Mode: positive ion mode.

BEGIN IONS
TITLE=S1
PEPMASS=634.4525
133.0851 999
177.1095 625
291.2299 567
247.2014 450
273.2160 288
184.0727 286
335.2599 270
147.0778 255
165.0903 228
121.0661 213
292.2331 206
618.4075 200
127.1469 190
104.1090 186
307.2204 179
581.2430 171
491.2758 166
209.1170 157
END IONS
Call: Best ion formula, uncertain: C33H64NO10+. A better scan would help confirm this. Retention 7.2 min.

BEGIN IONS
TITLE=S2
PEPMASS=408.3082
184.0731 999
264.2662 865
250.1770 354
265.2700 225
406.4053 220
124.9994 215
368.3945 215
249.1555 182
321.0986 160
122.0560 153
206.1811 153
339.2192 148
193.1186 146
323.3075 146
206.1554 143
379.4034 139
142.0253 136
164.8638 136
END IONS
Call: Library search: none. No confident formula. Retention 8.6 min.

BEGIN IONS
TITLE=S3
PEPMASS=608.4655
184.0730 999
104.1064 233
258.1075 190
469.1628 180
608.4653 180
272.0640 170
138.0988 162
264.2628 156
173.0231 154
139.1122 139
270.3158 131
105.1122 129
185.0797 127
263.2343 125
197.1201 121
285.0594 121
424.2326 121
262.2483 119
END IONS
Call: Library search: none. No confident formula. Fragments with one fitting formula: 139.1122 C9H15O+, 105.1122 C3H13N4+, 104.1064 C5H14NO+. Possible markers: 104.1064 (choline). Retention 7.8 min.

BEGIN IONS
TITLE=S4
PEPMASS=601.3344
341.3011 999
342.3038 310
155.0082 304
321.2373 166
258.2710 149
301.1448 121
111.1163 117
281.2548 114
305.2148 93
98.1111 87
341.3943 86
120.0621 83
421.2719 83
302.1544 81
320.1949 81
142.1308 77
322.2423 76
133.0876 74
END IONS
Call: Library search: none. No confident formula. Fragments with one fitting formula: 111.1163 C8H15+. Retention 7.0 min.

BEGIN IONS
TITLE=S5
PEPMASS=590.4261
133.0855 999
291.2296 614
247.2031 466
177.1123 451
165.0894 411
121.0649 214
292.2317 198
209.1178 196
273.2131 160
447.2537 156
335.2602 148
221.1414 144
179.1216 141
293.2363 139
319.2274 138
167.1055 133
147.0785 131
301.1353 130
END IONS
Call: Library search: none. No confident formula. Fragments with one fitting formula: 121.0649 C8H9O+. Retention 7.2 min.

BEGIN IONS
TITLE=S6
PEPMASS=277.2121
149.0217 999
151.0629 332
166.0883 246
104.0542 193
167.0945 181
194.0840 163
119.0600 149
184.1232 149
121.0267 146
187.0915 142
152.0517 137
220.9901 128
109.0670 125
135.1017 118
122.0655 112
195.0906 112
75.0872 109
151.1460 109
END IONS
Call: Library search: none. No confident formula. Fragments with one fitting formula: 135.1017 C6H15O3+. Retention 7.9 min.

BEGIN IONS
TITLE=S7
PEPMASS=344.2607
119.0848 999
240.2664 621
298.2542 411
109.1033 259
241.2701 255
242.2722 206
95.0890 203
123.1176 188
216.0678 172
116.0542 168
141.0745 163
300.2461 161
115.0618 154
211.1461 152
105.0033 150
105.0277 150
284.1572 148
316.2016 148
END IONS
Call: Composition C19H38NO2S+; not identified further. A better scan would help confirm this. Retention 7.5 min.

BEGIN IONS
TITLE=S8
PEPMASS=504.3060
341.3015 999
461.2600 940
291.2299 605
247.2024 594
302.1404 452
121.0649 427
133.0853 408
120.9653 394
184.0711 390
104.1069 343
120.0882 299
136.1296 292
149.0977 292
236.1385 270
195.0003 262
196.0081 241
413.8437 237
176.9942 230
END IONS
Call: A weak lead: LPE 18:0, C23H48NO7P, [M+Na]+. A better scan would help confirm this. (p = 0.52). Retention 7.2 min.
Fragment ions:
104.1069 C5H14NO+
121.0649 C8H9O+
133.0853 C6H13O3+
247.2024 C15H28NaO+
291.2299 C17H32NaO2+
341.3015 C21H41O3+ (C2H7NNaO4P lost)
461.2600 C21H43NaO7P+ (C2H5N lost)

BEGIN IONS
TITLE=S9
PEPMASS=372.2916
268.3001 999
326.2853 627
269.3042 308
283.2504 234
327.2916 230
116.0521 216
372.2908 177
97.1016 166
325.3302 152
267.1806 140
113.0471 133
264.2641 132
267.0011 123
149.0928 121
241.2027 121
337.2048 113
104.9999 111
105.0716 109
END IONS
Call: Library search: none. No confident formula. Precursor loses CH2O2 to 326.2853. Fragments with one fitting formula: 97.1016 C7H13+. Retention 8.6 min.

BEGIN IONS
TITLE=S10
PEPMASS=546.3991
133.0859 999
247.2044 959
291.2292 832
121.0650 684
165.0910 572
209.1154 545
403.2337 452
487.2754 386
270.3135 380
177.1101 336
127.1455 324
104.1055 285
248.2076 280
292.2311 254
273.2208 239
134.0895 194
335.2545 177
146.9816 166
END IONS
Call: Best ion formula, uncertain: C29H56NO8+. (p = 0.57). Retention 7.3 min.
Fragment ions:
121.0650 C8H9O+
165.0910 C10H13O2+
209.1154 C12H17O3+
247.2044 C17H27O+
270.3135 C18H40N+
273.2208 C19H29O+
291.2292 C19H31O2+
403.2337 C20H35O8+ (C9H21N lost)

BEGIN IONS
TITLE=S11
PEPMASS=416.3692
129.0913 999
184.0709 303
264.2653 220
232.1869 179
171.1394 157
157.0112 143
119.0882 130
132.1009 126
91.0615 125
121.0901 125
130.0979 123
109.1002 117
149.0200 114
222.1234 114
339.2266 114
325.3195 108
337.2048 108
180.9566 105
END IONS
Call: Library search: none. No confident formula. Fragments with one fitting formula: 129.0913 C7H13O2+, 109.1002 C8H13+. Retention 7.7 min.

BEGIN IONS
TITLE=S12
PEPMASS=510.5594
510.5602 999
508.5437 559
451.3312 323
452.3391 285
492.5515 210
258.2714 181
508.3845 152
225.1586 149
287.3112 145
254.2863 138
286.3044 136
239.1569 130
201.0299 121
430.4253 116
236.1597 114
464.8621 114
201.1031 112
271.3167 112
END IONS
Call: Best ion formula, uncertain: C34H72NO+. Retention 8.2 min.

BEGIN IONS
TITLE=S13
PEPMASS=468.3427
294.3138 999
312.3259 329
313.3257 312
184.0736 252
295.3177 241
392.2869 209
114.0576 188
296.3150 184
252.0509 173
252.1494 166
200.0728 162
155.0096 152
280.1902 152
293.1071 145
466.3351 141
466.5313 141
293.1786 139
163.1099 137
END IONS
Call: Best ion formula, uncertain: C30H46NO3+. A better scan would help confirm this. Some main peaks are unassigned, so the spectrum may be mixed. Retention 7.4 min.

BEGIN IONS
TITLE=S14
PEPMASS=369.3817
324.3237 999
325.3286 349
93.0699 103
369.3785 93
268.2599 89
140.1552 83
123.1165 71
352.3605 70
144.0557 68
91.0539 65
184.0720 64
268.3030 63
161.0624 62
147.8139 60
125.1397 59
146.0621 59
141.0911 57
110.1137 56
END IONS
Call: C23H49N2O+; most likely C23H48N2O as [M+H]+. No structure assigned. (p = 0.90). Retention 7.2 min.
Ranked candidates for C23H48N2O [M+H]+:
Stearamidopropyl dimethylamine, CCCCCCCCCCCCCCCCCC(=O)NCCCN(C)C 31%
N-[3-(dimethylamino)propyl]-16-methylheptadecanamide, CC(C)CCCCCCCCCCCCCCC(=O)NCCCN(C)C 13%
N-[1-(dimethylamino)propan-2-yl]octadecanamide, CCCCCCCCCCCCCCCCCC(=O)NC(C)CN(C)C 4%
not listed 52%
Fragment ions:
91.0539 C7H7+
93.0699 C7H9+
123.1165 C9H15+
324.3237 C21H42NO+ (C2H7N lost)
369.3785 precursor

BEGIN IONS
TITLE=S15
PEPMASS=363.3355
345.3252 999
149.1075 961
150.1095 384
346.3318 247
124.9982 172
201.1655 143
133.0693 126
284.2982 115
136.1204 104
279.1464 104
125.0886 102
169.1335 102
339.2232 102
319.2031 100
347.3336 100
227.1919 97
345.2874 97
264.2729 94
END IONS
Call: Best ion formula, uncertain: C23H43N2O+. (p = 0.59). Retention 7.4 min.
Fragment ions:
149.1075 C9H13N2+
169.1335 C9H17N2O+ (C14H26 lost)
345.3252 C23H41N2+ (H2O lost)
346.3318 C23H42N2+•

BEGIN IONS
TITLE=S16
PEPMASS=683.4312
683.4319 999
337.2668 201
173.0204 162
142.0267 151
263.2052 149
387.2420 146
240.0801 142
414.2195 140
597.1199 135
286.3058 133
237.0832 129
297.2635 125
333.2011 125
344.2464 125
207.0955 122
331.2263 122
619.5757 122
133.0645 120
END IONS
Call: Best ion formula, uncertain: C35H64NaO11+. This ion alone may not settle the call. Retention 7.2 min.

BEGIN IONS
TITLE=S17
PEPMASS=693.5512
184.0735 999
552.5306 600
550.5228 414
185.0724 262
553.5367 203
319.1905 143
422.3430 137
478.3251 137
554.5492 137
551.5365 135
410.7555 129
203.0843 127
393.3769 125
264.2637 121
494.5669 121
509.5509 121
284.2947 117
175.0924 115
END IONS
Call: Best ion formula, uncertain: C37H78N2O7P+. (p = 0.57). Retention 7.9 min.
Fragment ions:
203.0843 C16H11+
284.2947 C18H38NO+
478.3251 C24H49NO6P+
494.5669 C34H72N+ (C3H6NO7P lost)
551.5365 C36H71O3+ (CH7N2O4P lost)
552.5306 C35H70NO3+ (C2H8NO4P lost)
554.5492 C35H72NO3+ (C2H6NO4P lost)

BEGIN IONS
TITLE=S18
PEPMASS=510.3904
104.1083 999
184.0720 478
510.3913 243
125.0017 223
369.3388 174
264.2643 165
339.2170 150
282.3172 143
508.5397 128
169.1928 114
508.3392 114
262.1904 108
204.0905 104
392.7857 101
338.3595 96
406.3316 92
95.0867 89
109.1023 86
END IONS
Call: Best ion formula, uncertain: C26H57NO6P+. A better scan would help confirm this. Retention 7.5 min.

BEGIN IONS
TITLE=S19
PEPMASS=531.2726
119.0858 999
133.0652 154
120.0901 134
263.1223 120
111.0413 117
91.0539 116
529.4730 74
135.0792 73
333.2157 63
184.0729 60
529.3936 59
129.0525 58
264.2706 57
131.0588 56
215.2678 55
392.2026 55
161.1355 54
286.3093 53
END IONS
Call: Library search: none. No confident formula. Fragments with one fitting formula: 119.0858 C9H11+, 91.0539 C7H7+. Retention 8.3 min.

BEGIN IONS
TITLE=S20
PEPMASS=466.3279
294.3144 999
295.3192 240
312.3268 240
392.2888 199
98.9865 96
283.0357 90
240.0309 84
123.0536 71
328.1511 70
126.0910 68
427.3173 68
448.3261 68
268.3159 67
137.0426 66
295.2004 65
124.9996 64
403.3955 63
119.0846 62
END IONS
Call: Likely the lipid LPE O-18:1 (C23H48NO6P, [M+H]+). (p = 0.81). Retention 7.5 min.
Fragment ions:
119.0846 C9H11+
124.9996 C2H6O4P+
126.0910 C7H12NO+
294.3144 C20H40N+ (C3H9O6P lost)
295.2004 C14H32O4P+ (C9H17NO2 lost)
312.3268 C20H42NO+ (C3H7O5P lost)
392.2888 C20H43NO4P+ (C3H6O2 lost)
427.3173 C21H48O6P+ (C2HN lost)

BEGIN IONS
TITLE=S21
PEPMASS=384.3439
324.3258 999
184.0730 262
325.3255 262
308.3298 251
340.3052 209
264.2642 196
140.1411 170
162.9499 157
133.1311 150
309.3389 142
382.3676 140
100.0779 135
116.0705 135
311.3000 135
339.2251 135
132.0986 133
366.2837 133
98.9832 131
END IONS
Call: Best ion formula, uncertain: C23H46NO3+. Some main peaks are unassigned, so the spectrum may be mixed. Retention 7.8 min.

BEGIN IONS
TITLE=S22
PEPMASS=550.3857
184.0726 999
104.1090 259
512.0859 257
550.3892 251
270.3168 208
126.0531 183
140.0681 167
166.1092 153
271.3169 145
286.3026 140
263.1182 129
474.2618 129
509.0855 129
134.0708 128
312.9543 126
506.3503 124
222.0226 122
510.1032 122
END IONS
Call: Best ion formula, uncertain: C28H57NO7P+. Retention 7.5 min.

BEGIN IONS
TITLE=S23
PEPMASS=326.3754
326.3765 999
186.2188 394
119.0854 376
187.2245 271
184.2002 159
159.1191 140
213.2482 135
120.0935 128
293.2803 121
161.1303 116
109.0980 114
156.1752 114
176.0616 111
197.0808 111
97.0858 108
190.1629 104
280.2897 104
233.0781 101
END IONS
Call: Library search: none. No confident formula. Fragments with one fitting formula: 119.0854 C9H11+. Retention 7.6 min.

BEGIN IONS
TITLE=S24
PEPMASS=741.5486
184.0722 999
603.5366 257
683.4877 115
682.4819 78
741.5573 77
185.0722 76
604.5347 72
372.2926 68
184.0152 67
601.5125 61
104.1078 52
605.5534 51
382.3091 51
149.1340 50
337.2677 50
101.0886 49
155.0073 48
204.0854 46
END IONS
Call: A weak lead: SM 36:4;O3, C41H77N2O7P, [M+H]+. (p = 0.57). Retention 8.4 min.
Fragment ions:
155.0073 C5H3N2O4+
184.0152 C7H7NO3P+
682.4819 C38H69NO7P+ (C3H9N lost)
683.4877 C38H70NO7P+•
741.5573 precursor

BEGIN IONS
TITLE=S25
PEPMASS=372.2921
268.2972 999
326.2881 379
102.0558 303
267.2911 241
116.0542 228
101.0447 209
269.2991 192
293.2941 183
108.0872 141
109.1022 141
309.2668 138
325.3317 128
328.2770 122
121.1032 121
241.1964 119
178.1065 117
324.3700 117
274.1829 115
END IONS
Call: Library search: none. No confident formula. Precursor loses CH2O2 to 326.2881. Retention 7.9 min.

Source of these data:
Source: Homo sapiens
MS platform: maXis
Clinical group: cystic fibrosis
Material: cystic fibrosis sputum
Treatment: culture in medium at set pH
Dose: pH 7.5
Study: WinCF pH Experiment Dec 2015
